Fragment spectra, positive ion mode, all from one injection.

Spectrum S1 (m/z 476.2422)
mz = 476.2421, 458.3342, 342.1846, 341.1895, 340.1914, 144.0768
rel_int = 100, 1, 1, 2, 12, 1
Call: Ranked ion formulas (unconfirmed): C29H34NO5+ 0.19; C22H39NO8P+ 0.11. Eluted at 1196 s.

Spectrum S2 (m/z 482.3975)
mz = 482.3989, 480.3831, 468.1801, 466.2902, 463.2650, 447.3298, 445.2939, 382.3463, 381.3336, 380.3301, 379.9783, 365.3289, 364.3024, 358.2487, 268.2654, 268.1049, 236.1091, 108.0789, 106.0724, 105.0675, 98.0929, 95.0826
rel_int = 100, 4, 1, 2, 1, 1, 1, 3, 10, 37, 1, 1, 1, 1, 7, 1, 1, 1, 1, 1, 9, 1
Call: Ranked ion formulas (unconfirmed): C32H52NO2+ 0.38. Eluted at 1197 s.

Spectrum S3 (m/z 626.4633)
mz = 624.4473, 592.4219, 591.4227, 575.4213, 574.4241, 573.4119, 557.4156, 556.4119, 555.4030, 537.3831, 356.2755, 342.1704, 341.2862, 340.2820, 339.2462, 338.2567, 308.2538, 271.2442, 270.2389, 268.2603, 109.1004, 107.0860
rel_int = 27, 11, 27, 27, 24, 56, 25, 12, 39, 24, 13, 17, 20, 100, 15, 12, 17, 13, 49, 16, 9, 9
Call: Losses from the precursor: H2O + NH3 to 591.4227. By mass alone: 107.0860 C8H11+. Ranked ion formulas (unconfirmed): C35H64NO8+ 0.47. Eluted at 1201 s.

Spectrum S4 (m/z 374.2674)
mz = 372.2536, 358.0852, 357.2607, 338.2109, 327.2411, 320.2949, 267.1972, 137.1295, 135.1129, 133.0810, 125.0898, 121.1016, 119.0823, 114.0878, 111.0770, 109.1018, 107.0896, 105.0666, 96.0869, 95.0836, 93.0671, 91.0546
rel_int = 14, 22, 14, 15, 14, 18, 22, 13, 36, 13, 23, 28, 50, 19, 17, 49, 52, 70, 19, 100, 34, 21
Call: By mass alone: 121.1016 C9H13+, 109.1018 C8H13+. Eluted at 1205 s.

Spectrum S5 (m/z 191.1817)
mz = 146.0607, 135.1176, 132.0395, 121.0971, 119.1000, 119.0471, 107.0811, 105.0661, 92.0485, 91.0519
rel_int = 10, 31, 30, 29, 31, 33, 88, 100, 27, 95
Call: Losses from the precursor: C4H8 to 135.1176. By mass alone: 135.1176 C10H15+. Eluted at 1206 s.

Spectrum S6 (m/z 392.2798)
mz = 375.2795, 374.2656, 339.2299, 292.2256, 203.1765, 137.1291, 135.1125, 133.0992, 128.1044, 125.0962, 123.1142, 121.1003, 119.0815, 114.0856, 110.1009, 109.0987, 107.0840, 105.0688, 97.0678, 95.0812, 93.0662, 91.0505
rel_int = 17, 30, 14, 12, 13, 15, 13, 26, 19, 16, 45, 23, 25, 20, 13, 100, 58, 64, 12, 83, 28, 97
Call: Best ion formula, uncertain: C23H38NO4+. Eluted at 1207 s.
Peak assignments: 105.0688 = C8H9+; 107.0840 = C8H11+; 109.0987 = C8H13+; 121.1003 = C9H13+; 125.0962 = C8H13O+; 133.0992 = C10H13+; 203.1765 = C15H23+; 292.2256 = C18H30NO2+; 339.2299 = C23H31O2+ loss of 2 H2O + NH3; 374.2656 = C23H36NO3+ loss of H2O

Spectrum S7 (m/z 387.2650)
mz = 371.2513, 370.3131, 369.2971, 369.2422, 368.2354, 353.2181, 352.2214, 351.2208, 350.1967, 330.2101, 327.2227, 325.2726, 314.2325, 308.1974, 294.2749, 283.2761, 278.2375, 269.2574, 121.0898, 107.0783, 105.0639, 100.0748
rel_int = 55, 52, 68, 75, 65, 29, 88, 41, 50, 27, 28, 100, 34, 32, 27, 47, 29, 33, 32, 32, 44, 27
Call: By mass alone: 105.0639 C3H9N2O2+. Eluted at 1208 s.

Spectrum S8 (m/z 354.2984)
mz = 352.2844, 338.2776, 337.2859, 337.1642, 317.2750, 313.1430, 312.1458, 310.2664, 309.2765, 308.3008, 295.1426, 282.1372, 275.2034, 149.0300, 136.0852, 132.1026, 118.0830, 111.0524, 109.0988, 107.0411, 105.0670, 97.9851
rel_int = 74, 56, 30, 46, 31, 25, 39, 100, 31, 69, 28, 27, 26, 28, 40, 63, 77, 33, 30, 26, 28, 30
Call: Losses from the precursor: CH3NO to 309.2765. Eluted at 1211 s.

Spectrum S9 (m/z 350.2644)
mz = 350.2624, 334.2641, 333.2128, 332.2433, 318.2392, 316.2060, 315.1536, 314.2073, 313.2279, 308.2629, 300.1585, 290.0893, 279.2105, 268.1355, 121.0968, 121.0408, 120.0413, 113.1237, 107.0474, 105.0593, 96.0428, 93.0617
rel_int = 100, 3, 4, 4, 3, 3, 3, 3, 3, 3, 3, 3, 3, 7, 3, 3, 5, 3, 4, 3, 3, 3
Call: Losses from the precursor: CH4O to 318.2392. Eluted at 1212 s.

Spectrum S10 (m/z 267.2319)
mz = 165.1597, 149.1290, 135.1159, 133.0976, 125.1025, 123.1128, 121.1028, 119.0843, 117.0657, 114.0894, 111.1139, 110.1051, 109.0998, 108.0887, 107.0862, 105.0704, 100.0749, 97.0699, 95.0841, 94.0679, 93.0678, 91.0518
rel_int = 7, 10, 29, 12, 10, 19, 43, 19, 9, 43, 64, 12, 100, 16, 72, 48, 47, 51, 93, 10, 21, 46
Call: The ion is C17H31O2+. Some main peaks are unassigned, so the spectrum may be mixed. Eluted at 1214 s.

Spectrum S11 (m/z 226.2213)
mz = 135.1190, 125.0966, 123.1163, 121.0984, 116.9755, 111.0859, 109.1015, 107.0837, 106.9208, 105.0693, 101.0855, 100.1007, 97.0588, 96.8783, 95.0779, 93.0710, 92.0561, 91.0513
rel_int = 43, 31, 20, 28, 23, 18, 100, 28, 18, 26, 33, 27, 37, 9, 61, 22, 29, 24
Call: Unassigned. Eluted at 1214 s.

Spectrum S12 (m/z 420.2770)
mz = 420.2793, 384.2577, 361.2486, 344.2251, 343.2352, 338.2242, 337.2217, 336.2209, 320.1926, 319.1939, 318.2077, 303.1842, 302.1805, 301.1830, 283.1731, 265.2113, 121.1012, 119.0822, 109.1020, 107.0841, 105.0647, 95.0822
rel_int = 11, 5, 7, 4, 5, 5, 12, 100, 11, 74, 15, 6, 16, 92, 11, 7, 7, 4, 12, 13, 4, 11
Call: By mass alone: 121.1012 C9H13+, 109.1020 C8H13+. Eluted at 1216 s.

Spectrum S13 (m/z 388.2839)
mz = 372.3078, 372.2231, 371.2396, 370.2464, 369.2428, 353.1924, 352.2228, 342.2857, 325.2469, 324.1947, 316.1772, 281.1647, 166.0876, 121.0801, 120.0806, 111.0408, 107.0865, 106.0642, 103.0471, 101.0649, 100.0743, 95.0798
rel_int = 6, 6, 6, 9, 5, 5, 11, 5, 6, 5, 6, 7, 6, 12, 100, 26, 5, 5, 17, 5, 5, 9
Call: Ion C24H38NO3+, likely [M+H]+ of C24H37NO3; structure open. Class: Carboxylic acids and derivatives. Eluted at 1217 s.
Peak assignments: 100.0743 = C5H10NO+; 106.0642 = C7H8N+; 107.0865 = C8H11+; 120.0806 = C8H10N+

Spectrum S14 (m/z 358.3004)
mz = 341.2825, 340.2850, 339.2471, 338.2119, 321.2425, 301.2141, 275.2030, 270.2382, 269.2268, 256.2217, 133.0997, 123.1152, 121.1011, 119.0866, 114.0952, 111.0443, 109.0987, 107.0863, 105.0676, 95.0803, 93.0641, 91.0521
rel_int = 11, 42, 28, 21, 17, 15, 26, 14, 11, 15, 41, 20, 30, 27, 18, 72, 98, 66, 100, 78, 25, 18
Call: Losses from the precursor: H2O to 340.2850. By mass alone: 121.1011 C9H13+, 107.0863 C8H11+. Eluted at 1229 s.

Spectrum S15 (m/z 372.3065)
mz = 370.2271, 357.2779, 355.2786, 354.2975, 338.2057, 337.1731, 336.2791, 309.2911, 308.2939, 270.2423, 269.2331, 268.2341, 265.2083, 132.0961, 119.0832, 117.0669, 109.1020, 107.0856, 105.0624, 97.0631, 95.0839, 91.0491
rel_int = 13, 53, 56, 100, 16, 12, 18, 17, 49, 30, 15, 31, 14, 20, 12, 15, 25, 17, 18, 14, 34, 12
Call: Losses from the precursor: NH3 to 355.2786. By mass alone: 109.1020 C8H13+, 107.0856 C8H11+. Eluted at 1230 s.

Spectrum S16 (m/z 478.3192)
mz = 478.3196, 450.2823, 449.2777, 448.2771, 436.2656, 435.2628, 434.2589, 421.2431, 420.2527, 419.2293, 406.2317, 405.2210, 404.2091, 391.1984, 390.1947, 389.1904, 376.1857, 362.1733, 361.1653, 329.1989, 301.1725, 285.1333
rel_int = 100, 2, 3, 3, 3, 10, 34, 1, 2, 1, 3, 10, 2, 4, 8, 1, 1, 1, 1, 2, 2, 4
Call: Tentatively CCN=C1C=CC(=C(c2ccc(N(CC)CC)cc2)c2ccc(N(CC)CC)cc2)c2ccccc21 (C33H39N3, [M+H]+). Eluted at 1231 s.

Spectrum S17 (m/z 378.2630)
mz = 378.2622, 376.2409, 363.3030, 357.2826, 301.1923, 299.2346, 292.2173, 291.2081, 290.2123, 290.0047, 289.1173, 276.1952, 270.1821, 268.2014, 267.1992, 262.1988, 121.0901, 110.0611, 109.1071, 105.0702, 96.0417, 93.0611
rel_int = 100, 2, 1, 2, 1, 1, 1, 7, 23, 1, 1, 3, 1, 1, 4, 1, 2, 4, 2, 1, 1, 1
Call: Best ion formula, uncertain: C22H36NO4+. Eluted at 1232 s.
Peak assignments: 105.0702 = C8H9+; 110.0611 = C6H8NO+; 262.1988 = C13H28NO4+; 276.1952 = C17H26NO2+; 290.2123 = C18H28NO2+ loss of C4H8O2; 299.2346 = C21H31O+ loss of CH5NO3; 378.2622 = C22H36NO4+ precursor

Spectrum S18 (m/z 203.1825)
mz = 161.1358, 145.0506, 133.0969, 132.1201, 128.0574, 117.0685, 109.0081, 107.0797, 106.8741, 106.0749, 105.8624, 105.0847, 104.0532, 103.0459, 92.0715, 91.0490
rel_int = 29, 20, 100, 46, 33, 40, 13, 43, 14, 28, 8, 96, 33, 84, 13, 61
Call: Losses from the precursor: C3H6 to 161.1358. Eluted at 1241 s.

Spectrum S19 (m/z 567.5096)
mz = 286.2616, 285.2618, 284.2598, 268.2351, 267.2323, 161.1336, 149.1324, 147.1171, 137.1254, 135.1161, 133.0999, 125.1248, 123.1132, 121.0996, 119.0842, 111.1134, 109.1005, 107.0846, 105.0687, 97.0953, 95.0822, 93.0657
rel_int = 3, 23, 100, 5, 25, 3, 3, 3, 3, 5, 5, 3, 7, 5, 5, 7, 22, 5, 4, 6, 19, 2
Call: The ion at 284.2598 would be the monomer if this is a proton-bound dimer. Ranked ion formulas (unconfirmed): C34H67N2O4+ 0.36. Eluted at 1245 s.

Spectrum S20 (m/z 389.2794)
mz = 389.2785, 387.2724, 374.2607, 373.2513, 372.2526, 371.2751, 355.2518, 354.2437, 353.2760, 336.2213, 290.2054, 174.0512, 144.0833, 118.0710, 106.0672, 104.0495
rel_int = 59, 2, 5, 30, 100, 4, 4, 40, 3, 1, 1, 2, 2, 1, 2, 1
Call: Losses from the precursor: NH3 to 372.2526. Ranked ion formulas (unconfirmed): C23H37N2O3+ 0.84. Top candidate: [M+H]+ of C23H36N2O3. Assuming C23H37N2O3+: fragments: 373.2513 C22H33N2O3+, 372.2526 C23H34NO3+, 354.2437 C23H32NO2+. Eluted at 1248 s.

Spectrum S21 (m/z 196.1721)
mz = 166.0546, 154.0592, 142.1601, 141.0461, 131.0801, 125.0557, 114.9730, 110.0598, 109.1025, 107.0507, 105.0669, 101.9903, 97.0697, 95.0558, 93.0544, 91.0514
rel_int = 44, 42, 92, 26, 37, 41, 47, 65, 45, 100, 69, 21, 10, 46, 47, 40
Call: By mass alone: 142.1601 C9H20N+, 109.1025 C8H13+. Eluted at 1249 s.

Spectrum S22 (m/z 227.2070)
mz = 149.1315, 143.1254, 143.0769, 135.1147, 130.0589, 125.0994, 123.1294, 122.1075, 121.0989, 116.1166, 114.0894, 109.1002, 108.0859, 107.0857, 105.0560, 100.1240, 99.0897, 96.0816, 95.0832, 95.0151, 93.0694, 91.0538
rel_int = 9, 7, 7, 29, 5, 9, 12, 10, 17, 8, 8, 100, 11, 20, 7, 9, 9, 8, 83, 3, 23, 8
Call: No annotation. Eluted at 1253 s.

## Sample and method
Organism: Bacteria (unidentified marine isolate)
Acquired on: micrOTOF-Q II
Study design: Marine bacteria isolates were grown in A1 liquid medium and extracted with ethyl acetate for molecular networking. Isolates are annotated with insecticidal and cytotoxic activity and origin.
This injection: insecticidal activity class: C; medium: A1 liquid medium; method: C18 reverse phase, ESI positive, micrOTOF-Q II; extract: ethyl acetate; material: bacterial culture extract
Data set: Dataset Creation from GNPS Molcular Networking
Tags: Marine, Bacteria
